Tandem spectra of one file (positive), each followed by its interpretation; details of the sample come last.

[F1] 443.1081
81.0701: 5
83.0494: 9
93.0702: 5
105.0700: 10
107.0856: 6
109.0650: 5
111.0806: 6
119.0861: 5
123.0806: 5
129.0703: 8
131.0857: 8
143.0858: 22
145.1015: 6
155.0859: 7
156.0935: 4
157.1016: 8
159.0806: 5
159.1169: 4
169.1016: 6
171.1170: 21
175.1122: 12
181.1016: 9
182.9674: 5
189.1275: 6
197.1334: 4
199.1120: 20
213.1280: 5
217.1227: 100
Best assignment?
Low-mass fragments fit 171.1170 C13H15+, 169.1016 C13H13+, 157.1016 C12H13+, 155.0859 C12H11+, 145.1015 C11H13+, 143.0858 C11H11+, 131.0857 C10H11+, 129.0703 C10H9+, 111.0806 C7H11O+, 107.0856 C8H11+, 105.0700 C8H9+, 93.0702 C7H9+, 83.0494 C5H7O+. Formula candidates: C21H24BrN4O2+ (96% of fragment height); C21H19N2O9+ (96% of fragment height); C18H25ClNaO9+ (100% of fragment height). RT = 469 s

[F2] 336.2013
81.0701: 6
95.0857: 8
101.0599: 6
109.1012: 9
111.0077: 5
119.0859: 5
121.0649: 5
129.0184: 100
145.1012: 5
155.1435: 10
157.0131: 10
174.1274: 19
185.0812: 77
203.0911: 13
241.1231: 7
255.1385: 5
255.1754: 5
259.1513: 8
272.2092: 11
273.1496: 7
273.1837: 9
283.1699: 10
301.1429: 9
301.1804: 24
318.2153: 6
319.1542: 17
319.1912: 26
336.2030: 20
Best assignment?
Low-mass fragments fit 155.1435 C10H19O+, 129.0184 C5H5O4+, 111.0077 C5H3O3+, 109.1012 C8H13+, 101.0599 C5H9O2+, 95.0857 C7H11+, 81.0701 C6H9+. RT = 522 s

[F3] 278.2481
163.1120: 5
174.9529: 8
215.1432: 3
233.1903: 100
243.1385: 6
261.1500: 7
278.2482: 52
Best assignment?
The ion is C18H32NO+. This scan alone may not settle the call. (p = 0.97). RT = 496 s.
Peak assignments: m/z 163.1120 C11H15O+; m/z 233.1903 C16H25O+ (C2H7N lost); m/z 278.2482 precursor

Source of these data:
Source given for the study: environmental samples
Acquired on: Q Exactive
Study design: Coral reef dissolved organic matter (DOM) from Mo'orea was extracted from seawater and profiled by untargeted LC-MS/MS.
Setting: coral reef, Mo'orea
Material: seawater DOM (PPL extract)
Method: Q Exactive LC-MS/MS, PPL extract
Study: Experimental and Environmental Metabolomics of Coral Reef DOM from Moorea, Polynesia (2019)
